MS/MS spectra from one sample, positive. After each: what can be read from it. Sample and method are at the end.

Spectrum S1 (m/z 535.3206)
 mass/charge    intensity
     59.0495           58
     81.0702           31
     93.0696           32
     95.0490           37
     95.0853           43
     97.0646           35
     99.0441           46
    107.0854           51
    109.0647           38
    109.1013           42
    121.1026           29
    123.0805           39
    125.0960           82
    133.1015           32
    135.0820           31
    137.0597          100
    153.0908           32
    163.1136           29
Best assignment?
Small ions: 133.1015 C10H13+, 109.1013 C8H13+, 107.0854 C8H11+, 81.0702 C6H9+, 59.0495 C3H7O+. Eluted at 3.7 min.

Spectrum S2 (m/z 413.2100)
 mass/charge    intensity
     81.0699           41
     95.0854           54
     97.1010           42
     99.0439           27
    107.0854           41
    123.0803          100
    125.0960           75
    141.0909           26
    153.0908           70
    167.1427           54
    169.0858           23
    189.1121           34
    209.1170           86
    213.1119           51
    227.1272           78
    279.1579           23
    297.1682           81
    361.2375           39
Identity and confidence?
Small ions: 97.1010 C7H13+, 81.0699 C6H9+. Ranked ion formulas (unconfirmed): C20H33N2O5S+ (score 0.13, explains 95%). Eluted at 3.7 min.

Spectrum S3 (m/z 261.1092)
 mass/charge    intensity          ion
     71.0494            2     C4H7O+
     81.0706            2      C6H9+
     95.0864            2     C7H11+
     99.0439            4    C5H7O2+
    105.0697            2      C8H9+
    107.0865            2     C8H11+
    109.1022            1     C8H13+
    123.0804            7
    125.0975            1
    133.0662            1     C9H9O+
    139.0752            1   C8H11O2+
    151.0752           14   C9H11O2+
    152.0805            2
    167.1430            5
    197.1171            3 C11H17O3+ (loss of C2HNaO)
    222.1048            2
    227.1669            1
    261.1090          100 C13H18NaO4+ (precursor)
What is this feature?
C13H18NaO4+; most likely C13H18O4 as [M+Na]+. No structure assigned. Likely class: Benzene and substituted derivatives. Another ion of the same compound would help confirm this. Confidence 0.86. Eluted at 3.7 min.

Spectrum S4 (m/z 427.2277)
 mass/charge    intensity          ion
     59.0495           26     C3H7O+
     71.0493            3     C4H7O+
     81.0698            3      C6H9+
     83.0490            3     C5H7O+
     93.0697            3      C7H9+
     97.1010            5     C7H13+
     99.0439            5    C5H7O2+
    107.0854            5     C8H11+
    109.0647            3     C7H9O+
    123.0802            3
    125.0960            9
    127.0753            3   C7H11O2+
    183.1005            4
    211.0939           19 C9H16NaO4+
    217.1428            7  C11H21O4+
    239.1251            6 C11H20NaO4+
    267.1195            7 C12H20NaO5+
    427.2293          100 C20H36NaO8+ (precursor)
Best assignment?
Tentative composition C20H36NaO8+. Eluted at 3.7 min.

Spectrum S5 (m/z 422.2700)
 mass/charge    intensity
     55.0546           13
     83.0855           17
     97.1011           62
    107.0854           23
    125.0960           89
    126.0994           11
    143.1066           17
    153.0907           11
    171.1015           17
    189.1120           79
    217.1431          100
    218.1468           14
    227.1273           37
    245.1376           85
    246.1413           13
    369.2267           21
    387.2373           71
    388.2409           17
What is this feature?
Small ions: 97.1011 C7H13+, 83.0855 C6H11+, 55.0546 C4H7+. Eluted at 3.7 min.

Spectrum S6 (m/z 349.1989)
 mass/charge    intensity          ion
     67.0544           42      C5H7+
     81.0699           47      C6H9+
     83.0855           31     C6H11+
     93.0697           32      C7H9+
     95.0854           26     C7H11+
     97.1010           24     C7H13+
     99.0803           24    C6H11O+
    107.0854           26     C8H11+
    109.1011           48     C8H13+
    125.0960           31
    149.1323           46    C11H17+
    155.1064           39   C9H15O2+
    173.1171          100   C9H17O3+
    189.1121           24   C9H17O4+
    195.1379           73  C12H19O2+
    213.1481           33  C12H21O3+
    277.2151           40
    349.1981           59 C18H30NaO5+ (precursor)
Identity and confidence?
Tentative composition C18H30NaO5+. Confidence 0.67. Eluted at 3.7 min.

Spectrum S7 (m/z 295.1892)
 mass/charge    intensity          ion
     67.0554           50      C5H7+
     71.0866           62     C5H11+
     81.0709           52      C6H9+
     83.0865           35     C6H11+
     93.0708           48      C7H9+
     95.0865           45     C7H11+
     97.1022           36     C7H13+
     99.0803           55    C6H11O+
    107.0854           42     C8H11+
    109.1011           29     C8H13+
    111.0803           42    C7H11O+
    121.1011           31
    125.0960           67
    133.1011           33    C10H13+
    147.1167           32    C11H15+
    151.1116           50   C10H15O+
    165.1272           28   C11H17O+
    277.2151          100
Best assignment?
Tentative composition C17H27O4+. Confidence 0.73. Eluted at 3.7 min.

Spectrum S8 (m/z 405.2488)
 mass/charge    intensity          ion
     55.0546           19      C4H7+
     79.0542           13      C6H7+
     81.0699           11      C6H9+
     83.0855           22     C6H11+
     97.1011           73     C7H13+
    107.0854           27     C8H11+
    125.0961          100
    126.0994           11
    143.1066           15   C8H15O2+
    153.0909           11   C9H13O2+
    171.1014           16   C9H15O3+
    189.1121           75   C9H17O4+
    217.1431           55  C11H21O4+
    227.1274           37  C12H19O4+
    245.1377           48  C12H21O5+
    369.2269           17 C20H33O6+ (loss of 2 H2O)
    387.2374           44 C20H35O7+ (loss of H2O)
    388.2408           13
Identity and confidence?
Tentative composition C20H37O8+. Eluted at 3.7 min.

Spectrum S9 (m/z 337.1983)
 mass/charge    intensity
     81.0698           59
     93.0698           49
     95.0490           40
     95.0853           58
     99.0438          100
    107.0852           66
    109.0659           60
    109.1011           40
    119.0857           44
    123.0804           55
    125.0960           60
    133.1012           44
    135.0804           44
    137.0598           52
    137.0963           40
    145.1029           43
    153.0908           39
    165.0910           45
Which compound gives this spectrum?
Small ions: 133.1012 C10H13+, 119.0857 C9H11+, 109.1011 C8H13+, 109.0659 C7H9O+, 93.0698 C7H9+, 81.0698 C6H9+. Ranked ion formulas (unconfirmed): C19H29O5+ (score 0.29, explains 95%). Eluted at 3.7 min.

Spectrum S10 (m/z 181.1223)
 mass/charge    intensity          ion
     93.0698           12 C7H9+ (loss of C4H8O2)
     95.0490           11 C6H7O+ (loss of C5H10O)
     95.0854           11 C7H11+ (loss of C4H6O2)
     99.0439            7 C5H7O2+ (loss of C6H10)
    107.0855           15 C8H11+ (loss of C3H6O2)
    113.9637           32
    116.9719           11
    121.1012           11
    123.0440            9 C7H7O2+ (loss of C4H10)
    123.0805           10
    125.0597            9 C7H9O2+ (loss of C4H8)
    131.9743           16
    135.1168           22 C10H15+ (loss of CH2O2)
    141.9586            8
    159.9689            9
    163.1115           16 C11H15O+ (loss of H2O)
    165.0909            8 C10H13O2+ (loss of CH4)
    181.1221          100 C11H17O2+ (precursor)
Best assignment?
C11H17O2+; most likely C11H16O2 as [M+H]+. No structure assigned. Confidence 0.86. Eluted at 3.7 min.

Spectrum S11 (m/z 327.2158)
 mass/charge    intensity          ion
     59.0496           36     C3H7O+
     71.0857           34     C5H11+
     81.0699           43      C6H9+
     83.0491          100     C5H7O+
     93.0698           46      C7H9+
     95.0854           51     C7H11+
     99.0439           57    C5H7O2+
     99.0804           34    C6H11O+
    107.0854           47     C8H11+
    109.1011           35     C8H13+
    111.0804           36    C7H11O+
    123.0802           41
    125.0961           56
    149.0961           34
    151.1116           40   C10H15O+
    167.1089           40
    195.1045           35
    291.1940           44 C18H27O3+ (loss of 2 H2O)
Identity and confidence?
Ion formula C18H31O5+; adduct and structure open. A better scan would help confirm this. Confidence 0.95. Eluted at 3.7 min.

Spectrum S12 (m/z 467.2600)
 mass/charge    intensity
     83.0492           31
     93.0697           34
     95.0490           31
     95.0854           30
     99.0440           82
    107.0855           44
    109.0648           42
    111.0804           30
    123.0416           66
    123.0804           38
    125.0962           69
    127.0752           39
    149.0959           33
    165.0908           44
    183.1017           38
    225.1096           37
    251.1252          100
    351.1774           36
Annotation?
Small ions: 107.0855 C8H11+. Ranked ion formulas (unconfirmed): C20H39N2O10+ (score 0.13, explains 94%); C23H40NaO8+ (score 0.12, explains 100%). Eluted at 3.7 min.

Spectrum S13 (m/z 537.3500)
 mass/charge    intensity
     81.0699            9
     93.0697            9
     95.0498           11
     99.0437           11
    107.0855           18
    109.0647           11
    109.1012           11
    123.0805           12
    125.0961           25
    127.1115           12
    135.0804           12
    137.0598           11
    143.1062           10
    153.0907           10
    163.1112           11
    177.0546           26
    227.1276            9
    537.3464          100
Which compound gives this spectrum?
Small ions: 109.1012 C8H13+, 107.0855 C8H11+, 81.0699 C6H9+. Eluted at 3.8 min.

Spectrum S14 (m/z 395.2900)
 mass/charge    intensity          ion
     71.0493           43     C4H7O+
     81.0699           30      C6H9+
     85.0647           31     C5H9O+
     93.0698           35      C7H9+
     95.0854           39     C7H11+
     99.0439           67    C5H7O2+
    107.0854           49     C8H11+
    109.0648           37     C7H9O+
    109.1012           42     C8H13+
    123.0804           33
    125.0961           69
    127.0753           37   C7H11O2+
    127.1117          100    C8H15O+
    133.1011           34    C10H13+
    149.0961           29
    153.0909           50   C9H13O2+
    155.1065           65   C9H15O2+
    209.1170           62  C12H17O3+
Which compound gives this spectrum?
Tentative composition C22H39N2O4+. A better scan would help confirm this. Confidence 0.87. Eluted at 3.8 min.

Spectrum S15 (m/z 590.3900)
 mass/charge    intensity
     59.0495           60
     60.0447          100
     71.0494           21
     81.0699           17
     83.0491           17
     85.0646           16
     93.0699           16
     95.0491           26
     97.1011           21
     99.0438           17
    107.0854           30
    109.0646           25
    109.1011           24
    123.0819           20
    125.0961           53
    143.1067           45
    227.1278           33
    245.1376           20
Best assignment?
Small ions: 109.1011 C8H13+, 97.1011 C7H13+, 93.0699 C7H9+, 81.0699 C6H9+, 60.0447 C2H6NO+, 59.0495 C3H7O+. Ranked ion formulas (unconfirmed): C30H56NO10+ (score 0.22, explains 100%). Eluted at 3.8 min.

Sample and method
Organism or sample type: Homo sapiens
Acquired on: Q Exactive
Preparation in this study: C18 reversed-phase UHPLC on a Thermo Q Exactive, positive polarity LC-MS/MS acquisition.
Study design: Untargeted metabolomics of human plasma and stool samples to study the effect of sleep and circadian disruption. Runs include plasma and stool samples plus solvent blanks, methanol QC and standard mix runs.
Method: C18 RP-UHPLC, positive mode, Q Exactive
Material: feces
Dataset: ONR HumanStudy
Tags: Sleep
Repository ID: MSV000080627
